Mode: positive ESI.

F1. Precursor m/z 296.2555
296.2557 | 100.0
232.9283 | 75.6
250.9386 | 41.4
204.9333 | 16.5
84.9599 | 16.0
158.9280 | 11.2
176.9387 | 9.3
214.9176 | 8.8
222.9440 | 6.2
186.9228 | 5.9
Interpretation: Likely inorganic or metal-containing ion. Retention 5.0 min.

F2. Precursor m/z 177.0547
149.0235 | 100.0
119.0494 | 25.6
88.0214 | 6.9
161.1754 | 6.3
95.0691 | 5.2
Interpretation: Ion formula C10H9O3+; adduct and structure open. Retention 5.0 min.
Peaks: m/z 119.0494 C8H7O+ (loss of C2H2O2); m/z 149.0235 C8H5O3+ (loss of C2H4)
Structure candidates, most likely first: Monoethyl phthalate, CCOC(=O)c1ccccc1C(=O)O as [M+H-H2O]+: 0.28; 4-oxo-2,3-dihydrochromene-6-carbaldehyde, O=Cc1ccc2c(c1)C(=O)CCO2 as [M+H]+: 0.04; 5-ethynyl-4-methoxy-1,3-benzodioxole, C#Cc1ccc2c(c1OC)OCO2 as [M+H]+: 0.03; something else: 0.65

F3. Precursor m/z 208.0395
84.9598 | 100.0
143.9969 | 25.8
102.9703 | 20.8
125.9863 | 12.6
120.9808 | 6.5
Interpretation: Probably not a sample metabolite as such: calcium adduct ion, CaC7H10N3O2+. Retention 4.9 min.

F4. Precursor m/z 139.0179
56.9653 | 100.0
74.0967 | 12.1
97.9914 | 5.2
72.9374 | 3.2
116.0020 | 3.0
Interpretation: Likely inorganic or metal-containing ion. Retention 4.8 min.

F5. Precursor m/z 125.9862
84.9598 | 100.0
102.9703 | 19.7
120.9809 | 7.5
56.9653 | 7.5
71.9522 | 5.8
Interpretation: Probably not a sample metabolite as such: calcium adduct ion, CaC3H4NO2+. Retention 4.9 min.

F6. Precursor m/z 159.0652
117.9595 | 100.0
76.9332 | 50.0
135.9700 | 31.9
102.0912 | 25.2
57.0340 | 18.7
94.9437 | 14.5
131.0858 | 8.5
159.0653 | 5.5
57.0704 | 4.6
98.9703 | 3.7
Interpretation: Likely inorganic or metal-containing ion. This scan alone may not settle the call. Retention 5.1 min.

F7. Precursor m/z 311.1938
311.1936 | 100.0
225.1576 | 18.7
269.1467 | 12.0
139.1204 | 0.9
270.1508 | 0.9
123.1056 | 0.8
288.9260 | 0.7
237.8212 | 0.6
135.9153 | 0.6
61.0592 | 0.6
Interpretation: Best ion formula, uncertain: C14H28N2NaO4+. This scan alone may not settle the call. Retention 5.0 min.
Peaks: m/z 139.1204 C6H16N2Na+; m/z 225.1576 C10H22N2NaO2+ (loss of C4H6O2); m/z 269.1467 C11H22N2NaO4+ (loss of C3H6); m/z 311.1936 C14H28N2NaO4+ precursor
Structure candidates for C14H28N2O4 [M+Na]+, most likely first: CC(C)OC(=O)NCCCCCCNC(=O)OC(C)C: 0.17; something else: 0.83

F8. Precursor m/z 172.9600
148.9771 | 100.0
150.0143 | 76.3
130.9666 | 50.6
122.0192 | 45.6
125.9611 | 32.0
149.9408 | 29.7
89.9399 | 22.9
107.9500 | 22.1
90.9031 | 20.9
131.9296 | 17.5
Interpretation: Likely inorganic or metal-containing ion. Retention 5.0 min.

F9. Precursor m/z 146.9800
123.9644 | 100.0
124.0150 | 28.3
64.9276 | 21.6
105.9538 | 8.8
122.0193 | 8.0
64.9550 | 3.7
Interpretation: Likely inorganic or metal-containing ion. This scan alone may not settle the call. Retention 5.0 min.

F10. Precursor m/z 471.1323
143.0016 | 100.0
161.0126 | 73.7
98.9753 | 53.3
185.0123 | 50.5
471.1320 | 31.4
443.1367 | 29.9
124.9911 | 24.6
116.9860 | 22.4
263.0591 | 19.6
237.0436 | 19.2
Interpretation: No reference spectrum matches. Tentative formulas, best first: C21H29O8P2+ 0.21. Neutral losses: CO to 443.1367. Retention 5.1 min.

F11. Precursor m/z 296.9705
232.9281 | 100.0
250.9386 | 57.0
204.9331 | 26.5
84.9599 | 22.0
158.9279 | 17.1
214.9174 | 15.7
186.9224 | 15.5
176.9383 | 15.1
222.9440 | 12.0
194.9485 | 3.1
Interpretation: Likely inorganic or metal-containing ion. Retention 4.9 min.

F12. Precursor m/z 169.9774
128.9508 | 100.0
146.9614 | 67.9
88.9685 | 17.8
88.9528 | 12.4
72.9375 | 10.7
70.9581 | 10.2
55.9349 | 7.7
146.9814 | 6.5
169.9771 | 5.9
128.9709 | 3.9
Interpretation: Likely inorganic or metal-containing ion. Retention 4.8 min.

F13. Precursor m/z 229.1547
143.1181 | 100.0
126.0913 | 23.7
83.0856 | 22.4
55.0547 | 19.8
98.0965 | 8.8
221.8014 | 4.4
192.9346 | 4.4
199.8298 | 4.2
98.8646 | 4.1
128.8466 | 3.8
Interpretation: Ion C11H21N2O3+, likely [M+H]+ of C11H20N2O3; structure open. Retention 5.0 min.
Peaks: m/z 55.0547 C4H7+; m/z 83.0856 C6H11+; m/z 98.0965 C6H12N+; m/z 126.0913 C7H12NO+; m/z 143.1181 C7H15N2O+ (loss of C4H6O2)

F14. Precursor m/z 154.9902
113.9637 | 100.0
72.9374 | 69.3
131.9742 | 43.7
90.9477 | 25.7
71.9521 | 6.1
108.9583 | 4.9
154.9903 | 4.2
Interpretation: Likely inorganic or metal-containing ion. Retention 5.0 min.

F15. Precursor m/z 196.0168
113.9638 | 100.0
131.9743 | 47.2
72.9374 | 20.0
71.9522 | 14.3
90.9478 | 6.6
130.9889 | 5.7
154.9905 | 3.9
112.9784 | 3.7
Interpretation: Likely inorganic or metal-containing ion. Retention 4.9 min.

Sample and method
Source given for the study: C57BL/6N
Acquired on: Q Exactive
Study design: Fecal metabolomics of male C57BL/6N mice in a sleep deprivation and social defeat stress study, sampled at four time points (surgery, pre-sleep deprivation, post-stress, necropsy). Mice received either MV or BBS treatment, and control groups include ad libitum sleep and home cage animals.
Time: pre sleep deprivation
Latitude and longitude as deposited: 42.06 N, 87.67 W
Method: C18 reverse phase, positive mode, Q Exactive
Material: drinking water
Extract: methanol-water (1:1)
Project: ONR Primary - Stool
Keywords: sleep, GNPS, ONR, Stool, Metabolomics
MassIVE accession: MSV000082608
